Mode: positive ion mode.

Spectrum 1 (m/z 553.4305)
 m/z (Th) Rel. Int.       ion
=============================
  85.1000     0.181
  87.0422     0.065
  89.0590     1.000 C4H9O2+
  90.0629     0.127
  91.0731     0.069
  99.1165     0.084  C7H15+
 113.1342     0.046
 117.0900     0.105
 125.1319     0.036
 131.0713     0.076 C6H11O3+
 133.0858     0.937 C6H13O3+
 134.0898     0.110
 135.1167     0.035
 141.1645     0.034
 177.0847     0.031
 177.1122     0.290 C8H17O4+
 183.2123     0.146
 221.1361     0.050
 227.2351     0.038
 271.2660     0.043
 371.2252     0.176
Assignment: Ion C29H61O9+, likely [M+H]+ of C29H60O9; structure open. A better scan would help confirm this. RT 6.3 min.
Chance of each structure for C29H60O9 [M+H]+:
CCCCCCCCCCCCCOCCOCCOCCOCCOCCOCCOCCOCCO (0.18)
CC(C)CCCCCCCCCCOCCOCCOCCOCCOCCOCCOCCOCCO (0.03)
something else (0.79)

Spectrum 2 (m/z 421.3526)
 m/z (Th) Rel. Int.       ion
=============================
  83.0867     0.067
  85.1009     0.258  C6H13+
  89.0594     1.000
  90.0635     0.096
  97.0667     0.045
 127.1485     0.100  C9H19+
 133.0852     0.621
 134.0849     0.083
 139.0337     0.043
 151.0959     0.244 C6H15O4+
 152.9977     0.063
 162.9797     0.064
 177.1127     0.169
 178.1158     0.116
 180.9797     0.079
 188.1051     0.053
 195.1215     0.102
 227.2379     0.061 C15H31O+
 237.0641     0.055
 239.1514     0.442
 240.1422     0.045
 240.1605     0.059
 272.1658     0.044
 283.2047     0.053
 293.1777     0.051
 319.2124     0.043
 374.2576     0.048
 415.1864     0.061
Assignment: Ion C23H49O6+, likely [M+H]+ of C23H48O6; structure open. A better scan would help confirm this. RT 6.3 min.
Chance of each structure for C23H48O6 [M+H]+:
2-[2-[2-[2-(2-tridecoxyethoxy)ethoxy]ethoxy]ethoxy]ethanol, CCCCCCCCCCCCCOCCOCCOCCOCCOCCO (0.31)
CCCCCCCCC(CCCC)OCCOCCOCCOCCOCCO (0.03)
CCCCCCCC(CCCCC)OCCOCCOCCOCCOCCO (0.03)
CCCCCCCCCC(CCC)OCCOCCOCCOCCOCCO (0.03)
something else (0.60)

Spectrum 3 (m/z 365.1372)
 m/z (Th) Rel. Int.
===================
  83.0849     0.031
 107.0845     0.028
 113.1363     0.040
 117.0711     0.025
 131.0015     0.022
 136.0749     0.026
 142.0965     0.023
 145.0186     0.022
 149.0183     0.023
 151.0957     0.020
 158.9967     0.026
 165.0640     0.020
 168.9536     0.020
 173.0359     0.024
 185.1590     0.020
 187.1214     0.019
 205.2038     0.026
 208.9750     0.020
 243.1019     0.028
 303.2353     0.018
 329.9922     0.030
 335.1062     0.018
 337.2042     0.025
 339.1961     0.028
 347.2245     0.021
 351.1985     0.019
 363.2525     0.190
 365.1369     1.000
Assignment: Tentative composition C20H22NaO5+. A better scan would help confirm this. RT 6.4 min.

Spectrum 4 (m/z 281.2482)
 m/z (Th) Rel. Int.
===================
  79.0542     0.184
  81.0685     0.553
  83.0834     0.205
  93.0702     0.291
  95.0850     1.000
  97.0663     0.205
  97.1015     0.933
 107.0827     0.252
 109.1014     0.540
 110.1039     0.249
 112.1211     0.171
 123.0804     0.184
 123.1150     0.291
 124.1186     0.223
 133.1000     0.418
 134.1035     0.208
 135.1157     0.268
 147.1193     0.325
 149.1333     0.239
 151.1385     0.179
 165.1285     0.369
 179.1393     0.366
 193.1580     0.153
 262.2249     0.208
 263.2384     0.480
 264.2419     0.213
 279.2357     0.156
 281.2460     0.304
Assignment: The ion is C18H33O2+. RT 6.4 min.

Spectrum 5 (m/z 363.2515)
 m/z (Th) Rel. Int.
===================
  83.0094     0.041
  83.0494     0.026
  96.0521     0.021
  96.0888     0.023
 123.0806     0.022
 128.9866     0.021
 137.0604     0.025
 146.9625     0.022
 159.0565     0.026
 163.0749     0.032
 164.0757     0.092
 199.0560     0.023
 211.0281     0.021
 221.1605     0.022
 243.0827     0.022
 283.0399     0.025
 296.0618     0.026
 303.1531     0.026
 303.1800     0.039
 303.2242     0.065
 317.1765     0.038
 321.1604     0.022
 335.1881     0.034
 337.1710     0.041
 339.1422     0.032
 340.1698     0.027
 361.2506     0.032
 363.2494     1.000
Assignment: Tentative composition C20H36NaO4+. A better scan would help confirm this. RT 6.4 min.

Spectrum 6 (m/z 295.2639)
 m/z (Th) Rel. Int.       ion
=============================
  81.0688     0.449
  83.0855     0.843  C6H11+
  91.0552     0.198   C7H7+
  95.0849     0.835  C7H11+
  97.0653     0.173  C6H9O+
  97.1003     0.880  C7H13+
 109.1006     0.579  C8H13+
 111.1163     0.196  C8H15+
 119.0875     0.262
 121.1018     0.407  C9H13+
 133.1023     0.439 C10H13+
 135.1171     0.175 C10H15+
 147.1175     0.548 C11H15+
 149.1321     0.343 C11H17+
 151.1112     0.208 C10H15O+
 151.1486     0.247 C11H19+
 153.1292     0.182
 161.1320     0.326 C12H17+
 163.1463     0.526
 165.1295     0.151
 165.1641     0.179 C12H21+
 175.1485     0.242
 179.1413     0.191
 189.1705     0.156
 245.2275     1.000 C18H29+
 246.2331     0.300
 263.2384     0.849 C18H31O+
 264.2393     0.234
Assignment: Ion C19H35O2+, likely [M+H]+ of C19H34O2; structure open. RT 6.5 min.

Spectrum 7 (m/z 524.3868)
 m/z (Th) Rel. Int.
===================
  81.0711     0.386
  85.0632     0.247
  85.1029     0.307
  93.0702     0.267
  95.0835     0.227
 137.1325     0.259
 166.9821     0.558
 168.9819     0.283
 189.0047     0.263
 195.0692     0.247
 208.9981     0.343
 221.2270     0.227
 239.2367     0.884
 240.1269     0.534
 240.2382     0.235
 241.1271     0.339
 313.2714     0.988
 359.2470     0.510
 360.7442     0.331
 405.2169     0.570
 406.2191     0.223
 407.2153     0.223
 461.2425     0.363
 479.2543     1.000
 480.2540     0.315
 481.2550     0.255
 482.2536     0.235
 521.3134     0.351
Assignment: Small ions: 137.1325 C10H17+, 93.0702 C7H9+. RT 6.7 min.

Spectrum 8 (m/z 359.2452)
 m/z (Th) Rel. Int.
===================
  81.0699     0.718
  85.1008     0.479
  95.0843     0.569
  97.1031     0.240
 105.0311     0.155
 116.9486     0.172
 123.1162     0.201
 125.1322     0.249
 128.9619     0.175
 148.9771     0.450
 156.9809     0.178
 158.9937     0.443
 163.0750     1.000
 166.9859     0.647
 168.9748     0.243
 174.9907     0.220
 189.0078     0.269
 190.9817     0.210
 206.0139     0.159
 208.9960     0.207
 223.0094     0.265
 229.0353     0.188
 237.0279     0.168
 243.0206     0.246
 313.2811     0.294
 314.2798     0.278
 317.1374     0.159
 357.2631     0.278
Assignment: Small ions: 125.1322 C9H17+, 123.1162 C9H15+, 85.1008 C6H13+, 81.0699 C6H9+. RT 6.7 min.

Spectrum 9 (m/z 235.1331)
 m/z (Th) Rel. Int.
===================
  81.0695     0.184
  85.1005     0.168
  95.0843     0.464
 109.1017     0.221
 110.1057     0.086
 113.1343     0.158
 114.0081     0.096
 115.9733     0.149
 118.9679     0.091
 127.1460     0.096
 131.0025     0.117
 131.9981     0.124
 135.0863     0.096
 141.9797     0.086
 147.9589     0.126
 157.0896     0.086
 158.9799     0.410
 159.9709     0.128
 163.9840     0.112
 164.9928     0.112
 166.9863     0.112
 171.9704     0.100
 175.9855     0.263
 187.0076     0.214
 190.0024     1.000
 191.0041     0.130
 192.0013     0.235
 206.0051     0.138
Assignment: Tentative composition C14H19O3+. A better scan would help confirm this. Much of the strong signal is not assigned to this ion. RT 6.7 min.

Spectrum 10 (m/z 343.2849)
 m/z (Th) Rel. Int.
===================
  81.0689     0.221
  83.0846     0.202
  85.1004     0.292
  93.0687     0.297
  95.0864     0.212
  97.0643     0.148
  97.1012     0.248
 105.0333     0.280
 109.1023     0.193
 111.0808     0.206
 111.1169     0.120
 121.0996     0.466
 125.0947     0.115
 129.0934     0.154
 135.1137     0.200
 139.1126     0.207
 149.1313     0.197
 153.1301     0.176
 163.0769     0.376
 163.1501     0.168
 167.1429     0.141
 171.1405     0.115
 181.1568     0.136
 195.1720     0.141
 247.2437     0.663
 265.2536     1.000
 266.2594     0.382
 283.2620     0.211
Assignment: The ion is C20H39O4+. A better scan would help confirm this. RT 6.8 min.

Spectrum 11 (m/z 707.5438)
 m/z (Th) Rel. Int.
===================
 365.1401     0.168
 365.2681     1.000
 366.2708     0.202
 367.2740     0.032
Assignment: Tentative composition C40H76NaO8+. RT 6.8 min.

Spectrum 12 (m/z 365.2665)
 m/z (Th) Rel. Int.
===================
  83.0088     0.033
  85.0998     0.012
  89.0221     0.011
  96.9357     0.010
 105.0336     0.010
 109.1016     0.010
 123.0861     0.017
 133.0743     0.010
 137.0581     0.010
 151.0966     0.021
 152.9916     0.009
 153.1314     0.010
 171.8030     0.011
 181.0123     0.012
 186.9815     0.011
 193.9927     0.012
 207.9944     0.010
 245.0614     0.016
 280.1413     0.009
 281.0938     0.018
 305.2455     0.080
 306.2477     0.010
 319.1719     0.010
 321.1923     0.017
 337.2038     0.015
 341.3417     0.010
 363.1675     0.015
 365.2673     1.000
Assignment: Tentative composition C20H38NaO4+. Another ion of the same compound would help confirm this. RT 6.8 min.

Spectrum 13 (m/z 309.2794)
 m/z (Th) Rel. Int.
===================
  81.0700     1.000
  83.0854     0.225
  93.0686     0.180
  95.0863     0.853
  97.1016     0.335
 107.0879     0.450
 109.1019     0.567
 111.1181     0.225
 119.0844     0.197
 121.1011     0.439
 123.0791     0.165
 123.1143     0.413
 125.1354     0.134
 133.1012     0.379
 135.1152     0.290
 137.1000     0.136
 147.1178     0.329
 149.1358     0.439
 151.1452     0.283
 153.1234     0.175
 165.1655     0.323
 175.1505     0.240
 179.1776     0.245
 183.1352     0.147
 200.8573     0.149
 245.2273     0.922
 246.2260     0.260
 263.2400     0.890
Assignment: Ion C20H37O2+, likely [M+H]+ of C20H36O2; structure open. RT 6.8 min.

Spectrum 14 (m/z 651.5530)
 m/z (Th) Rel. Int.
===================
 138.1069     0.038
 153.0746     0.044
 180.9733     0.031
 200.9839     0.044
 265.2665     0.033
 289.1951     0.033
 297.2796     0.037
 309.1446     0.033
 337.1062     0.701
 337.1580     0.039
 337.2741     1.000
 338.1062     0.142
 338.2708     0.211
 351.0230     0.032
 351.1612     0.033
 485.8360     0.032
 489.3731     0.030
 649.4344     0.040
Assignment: Tentative composition C38H76NaO6+. A better scan would help confirm this. RT 7.0 min.

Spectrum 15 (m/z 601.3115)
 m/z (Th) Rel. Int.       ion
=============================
 121.0664     0.021
 161.0321     0.022
 168.0373     0.018
 171.0662     0.019 C8H11O4+
 179.0685     0.180 C8H12NaO3+
 213.0292     0.038 C7H11NaO4P+
 231.0415     0.022
 259.0370     0.104
 277.9980     0.026
 287.0643     0.018
 287.0998     0.033
 313.0439     0.018 C11H15NaO7P+
 315.0963     0.068 C12H21NaO6P+
 338.1628     0.018
 341.1313     0.033
 343.1396     0.028
 345.2101     0.020
 369.1041     0.032
 416.1289     0.019
 427.1880     0.022 C19H33NaO7P+
 499.2441     0.023
 500.2308     0.019
 527.2410     0.037 C24H41NaO9P+
 545.2557     0.040
 546.2401     0.021
 598.4792     0.024
 599.4190     0.032
 601.3111     1.000 C28H51NaO10P+ (precursor)
Assignment: Tentative composition C28H51NaO10P+. Another ion of the same compound would help confirm this. RT 7.0 min.

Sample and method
Organism or sample type: Homo sapiens
Acquired on: maXis
Study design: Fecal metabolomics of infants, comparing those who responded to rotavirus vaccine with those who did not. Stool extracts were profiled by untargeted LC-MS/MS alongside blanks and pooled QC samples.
Extract: 90% ethanol
Material: stool
Clinical group: rotavirus vaccine non-responder
Cesarean delivery: No
Treatment: antibiotic use: <6 months
Dataset: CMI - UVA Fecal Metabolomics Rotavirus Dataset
